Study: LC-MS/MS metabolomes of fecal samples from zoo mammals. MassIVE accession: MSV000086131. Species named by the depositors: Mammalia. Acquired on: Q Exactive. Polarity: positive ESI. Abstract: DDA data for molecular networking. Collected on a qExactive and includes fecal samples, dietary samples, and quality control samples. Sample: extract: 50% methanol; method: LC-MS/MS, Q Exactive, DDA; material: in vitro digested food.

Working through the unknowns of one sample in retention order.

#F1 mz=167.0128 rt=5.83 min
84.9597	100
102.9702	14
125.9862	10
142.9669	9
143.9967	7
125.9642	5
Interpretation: Reads as inorganic or metal-containing ion. Estimated probability 0.80.

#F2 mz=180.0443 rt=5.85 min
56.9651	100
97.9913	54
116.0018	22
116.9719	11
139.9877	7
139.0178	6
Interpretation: Reads as calcium adduct ion (CaC6H10N3O+). Estimated probability 0.94.

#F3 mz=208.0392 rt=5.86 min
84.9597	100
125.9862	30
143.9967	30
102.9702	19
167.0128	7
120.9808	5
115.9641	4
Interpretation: Reads as calcium adduct ion (CaC7H10N3O2+). Estimated probability 0.80.

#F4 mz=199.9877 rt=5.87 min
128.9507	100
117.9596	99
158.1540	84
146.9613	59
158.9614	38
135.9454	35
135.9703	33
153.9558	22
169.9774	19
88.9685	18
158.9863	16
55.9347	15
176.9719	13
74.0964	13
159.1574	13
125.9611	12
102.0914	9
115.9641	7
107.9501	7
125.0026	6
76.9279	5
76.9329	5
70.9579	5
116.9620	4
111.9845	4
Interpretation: Reads as inorganic or metal-containing ion. Estimated probability 0.80.

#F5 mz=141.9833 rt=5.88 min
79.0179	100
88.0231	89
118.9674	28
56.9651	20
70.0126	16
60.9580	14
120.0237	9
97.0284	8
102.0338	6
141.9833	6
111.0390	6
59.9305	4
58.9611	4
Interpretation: Reads as inorganic or metal-containing ion. A better scan would help confirm this. Estimated probability 0.78.

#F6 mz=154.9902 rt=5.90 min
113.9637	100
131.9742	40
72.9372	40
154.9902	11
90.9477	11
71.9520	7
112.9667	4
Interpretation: Reads as inorganic or metal-containing ion. Estimated probability 0.80.

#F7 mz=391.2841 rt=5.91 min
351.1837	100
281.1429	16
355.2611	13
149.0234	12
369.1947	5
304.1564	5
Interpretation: The ion is C24H39O4+. A better scan would help confirm this. Some main peaks are unassigned, so the spectrum may be mixed.

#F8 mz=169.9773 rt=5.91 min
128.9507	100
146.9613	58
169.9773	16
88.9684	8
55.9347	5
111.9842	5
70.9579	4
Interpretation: Reads as inorganic or metal-containing ion. Estimated probability 0.80.

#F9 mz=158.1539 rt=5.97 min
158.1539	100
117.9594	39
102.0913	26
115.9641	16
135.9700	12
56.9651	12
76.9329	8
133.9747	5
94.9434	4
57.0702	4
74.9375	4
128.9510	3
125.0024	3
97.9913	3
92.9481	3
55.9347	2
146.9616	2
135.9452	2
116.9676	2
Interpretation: Best ion formula, uncertain: C9H20NO+. This spectrum alone may not be enough to confirm it.

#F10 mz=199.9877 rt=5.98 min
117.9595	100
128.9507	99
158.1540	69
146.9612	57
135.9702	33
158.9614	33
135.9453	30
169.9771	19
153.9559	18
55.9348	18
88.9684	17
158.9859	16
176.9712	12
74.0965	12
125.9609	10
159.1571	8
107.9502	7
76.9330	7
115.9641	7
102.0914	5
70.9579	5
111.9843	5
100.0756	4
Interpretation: Reads as inorganic or metal-containing ion. Estimated probability 0.80.

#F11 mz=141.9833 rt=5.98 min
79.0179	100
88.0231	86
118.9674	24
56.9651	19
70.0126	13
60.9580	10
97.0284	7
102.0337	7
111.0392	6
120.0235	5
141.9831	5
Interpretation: Reads as inorganic or metal-containing ion. A better scan would help confirm this. Estimated probability 0.78.

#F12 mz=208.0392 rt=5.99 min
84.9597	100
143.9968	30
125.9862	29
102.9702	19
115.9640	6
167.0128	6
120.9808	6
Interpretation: Reads as calcium adduct ion (CaC7H10N3O2+). Estimated probability 0.80.

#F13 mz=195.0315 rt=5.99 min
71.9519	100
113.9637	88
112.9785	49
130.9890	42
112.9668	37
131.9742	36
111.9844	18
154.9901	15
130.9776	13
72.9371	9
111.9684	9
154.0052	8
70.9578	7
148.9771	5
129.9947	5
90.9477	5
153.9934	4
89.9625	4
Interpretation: Reads as inorganic or metal-containing ion. Estimated probability 0.80.

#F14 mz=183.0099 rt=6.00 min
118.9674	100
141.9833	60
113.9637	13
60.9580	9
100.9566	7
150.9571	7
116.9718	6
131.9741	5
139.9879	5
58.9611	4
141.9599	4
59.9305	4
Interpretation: Reads as inorganic or metal-containing ion. Estimated probability 0.80.

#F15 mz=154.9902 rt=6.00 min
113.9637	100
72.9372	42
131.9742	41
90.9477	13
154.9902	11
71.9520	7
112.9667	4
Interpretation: Reads as inorganic or metal-containing ion. Estimated probability 0.80.

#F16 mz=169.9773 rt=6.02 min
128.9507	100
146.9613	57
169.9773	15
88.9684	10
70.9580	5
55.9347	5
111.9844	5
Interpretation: Reads as inorganic or metal-containing ion. Estimated probability 0.80.

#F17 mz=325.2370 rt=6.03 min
135.1167	100	C10H15+
121.1012	83	C9H13+
233.1899	75	C16H25O+
215.1794	72	C16H23+
81.0699	66	C6H9+
95.0855	59	C7H11+
109.1012	51	C8H13+
123.1168	50	C9H15+
67.0544	45	C5H7+
93.0699	44	C7H9+
107.0855	44	C8H11+
149.1325	44	C11H17+
159.1169	32	C12H15+
133.1012	30	C10H13+
173.1325	29	C13H17+
145.1012	25	C11H13+
79.0542	25	C6H7+
205.1951	21	C15H25+
147.1168	21	C11H15+
131.0855	20	C10H11+
119.0855	17	C9H11+
137.1325	12	C10H17+
99.0805	12	C6H11O+
85.0648	10	C5H9O+
105.0699	10	C8H9+
83.0856	9	C6H11+
117.0695	9	C9H9+
91.0541	9	C7H7+
Interpretation: Probably MG 16:3, C19H32O4, as [M+H]+. Estimated probability 0.87.

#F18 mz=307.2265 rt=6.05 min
220.9060	100
81.0699	99	C6H9+
95.0855	82	C7H11+
67.0544	74	C5H7+
307.2264	74	C19H31O3+ precursor
215.1792	66	C16H23+
121.1011	62	C9H13+
109.1012	56	C8H13+
93.0699	55	C7H9+
135.1169	52	C10H15+
107.0855	41	C8H11+
57.0339	36	C3H5O+
149.1325	36	C11H17+
133.1013	32	C10H13+
79.0542	32	C6H7+
202.8962	28
159.1165	28	C12H15+
238.9162	27
131.0857	26	C10H11+
119.0855	26	C9H11+
123.1169	25	C9H15+
129.0548	24	C6H9O3+
243.9217	22
145.1011	21	C11H13+
147.1168	21	C11H15+
173.1323	20	C13H17+
233.1900	18	C16H25O+
105.0698	16	C8H9+
Interpretation: The ion is C19H31O3+. Estimated probability 1.00.

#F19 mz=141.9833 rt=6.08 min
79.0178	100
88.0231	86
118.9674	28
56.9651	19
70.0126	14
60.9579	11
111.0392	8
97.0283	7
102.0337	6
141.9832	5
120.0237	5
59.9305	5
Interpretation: Reads as inorganic or metal-containing ion. A better scan would help confirm this. Estimated probability 0.78.
